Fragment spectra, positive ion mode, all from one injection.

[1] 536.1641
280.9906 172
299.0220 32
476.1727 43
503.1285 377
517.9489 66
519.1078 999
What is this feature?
Likely siloxane background ion. This scan alone may not settle the call. Eluted at 4864 s.

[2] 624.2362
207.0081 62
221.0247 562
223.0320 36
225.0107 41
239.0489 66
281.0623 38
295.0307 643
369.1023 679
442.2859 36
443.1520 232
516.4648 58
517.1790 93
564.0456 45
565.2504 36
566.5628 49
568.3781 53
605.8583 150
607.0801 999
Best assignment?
Likely siloxane background ion. This scan alone may not settle the call. Eluted at 4965 s.

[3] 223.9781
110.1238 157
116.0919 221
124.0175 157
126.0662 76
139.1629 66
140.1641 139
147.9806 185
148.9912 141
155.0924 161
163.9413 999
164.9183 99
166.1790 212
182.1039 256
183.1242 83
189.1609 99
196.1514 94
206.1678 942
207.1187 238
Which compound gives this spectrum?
No annotation. Eluted at 4969 s.

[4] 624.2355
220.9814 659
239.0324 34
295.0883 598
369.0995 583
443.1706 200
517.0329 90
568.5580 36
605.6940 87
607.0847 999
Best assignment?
Likely siloxane background ion. This scan alone may not settle the call. Eluted at 4843 s.

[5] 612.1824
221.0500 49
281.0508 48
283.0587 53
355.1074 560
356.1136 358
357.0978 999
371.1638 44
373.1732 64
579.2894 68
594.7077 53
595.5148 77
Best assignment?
Ranked ion formulas (unconfirmed): C29H30N3O12+ 0.10. Eluted at 4799 s.

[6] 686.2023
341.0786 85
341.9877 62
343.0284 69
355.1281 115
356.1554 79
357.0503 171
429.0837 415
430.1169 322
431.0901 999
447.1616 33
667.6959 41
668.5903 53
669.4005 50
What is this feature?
Likely siloxane background ion. This scan alone may not settle the call. Eluted at 4797 s.

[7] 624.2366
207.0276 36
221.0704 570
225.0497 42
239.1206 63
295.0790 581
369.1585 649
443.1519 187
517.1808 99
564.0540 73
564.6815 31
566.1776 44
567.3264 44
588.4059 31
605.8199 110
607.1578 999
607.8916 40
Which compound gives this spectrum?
Likely siloxane background ion. This scan alone may not settle the call. Eluted at 4904 s.

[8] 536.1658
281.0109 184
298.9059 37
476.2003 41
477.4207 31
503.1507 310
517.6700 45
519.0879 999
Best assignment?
Likely siloxane background ion. This scan alone may not settle the call. Eluted at 4985 s.

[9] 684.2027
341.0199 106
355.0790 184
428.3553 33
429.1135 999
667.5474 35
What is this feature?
Likely siloxane background ion. This scan alone may not settle the call. Eluted at 4764 s.

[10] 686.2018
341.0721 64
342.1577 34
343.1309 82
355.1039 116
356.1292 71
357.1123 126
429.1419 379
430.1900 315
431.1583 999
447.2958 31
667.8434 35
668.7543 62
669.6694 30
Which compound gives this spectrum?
Likely siloxane background ion. This scan alone may not settle the call. Eluted at 4979 s.

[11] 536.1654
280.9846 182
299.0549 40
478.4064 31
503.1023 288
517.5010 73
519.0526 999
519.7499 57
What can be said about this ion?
Likely siloxane background ion. This scan alone may not settle the call. Eluted at 4802 s.

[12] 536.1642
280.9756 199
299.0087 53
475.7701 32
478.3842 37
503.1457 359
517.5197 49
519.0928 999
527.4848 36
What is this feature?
Likely siloxane background ion. This scan alone may not settle the call. Eluted at 4923 s.

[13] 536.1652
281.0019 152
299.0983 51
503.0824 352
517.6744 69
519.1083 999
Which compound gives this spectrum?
Likely siloxane background ion. This scan alone may not settle the call. Eluted at 4741 s.

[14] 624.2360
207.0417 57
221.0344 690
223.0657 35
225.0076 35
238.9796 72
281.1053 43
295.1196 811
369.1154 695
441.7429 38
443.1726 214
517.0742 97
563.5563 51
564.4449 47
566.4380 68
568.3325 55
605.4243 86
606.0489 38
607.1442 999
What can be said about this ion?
Likely siloxane background ion. This scan alone may not settle the call. Eluted at 4784 s.

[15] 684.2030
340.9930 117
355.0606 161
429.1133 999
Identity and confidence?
Likely siloxane background ion. This scan alone may not settle the call. Eluted at 4946 s.

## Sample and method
Species: Homo sapiens
MS platform: LTQ Orbitrap Velos
Study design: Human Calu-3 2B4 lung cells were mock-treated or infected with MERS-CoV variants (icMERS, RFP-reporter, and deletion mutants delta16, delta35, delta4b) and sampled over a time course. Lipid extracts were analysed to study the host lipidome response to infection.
Method: lipidomics, positive mode
Time: 3 hours
Material: Calu-3 2B4 cells
Treatment: mock infection
Data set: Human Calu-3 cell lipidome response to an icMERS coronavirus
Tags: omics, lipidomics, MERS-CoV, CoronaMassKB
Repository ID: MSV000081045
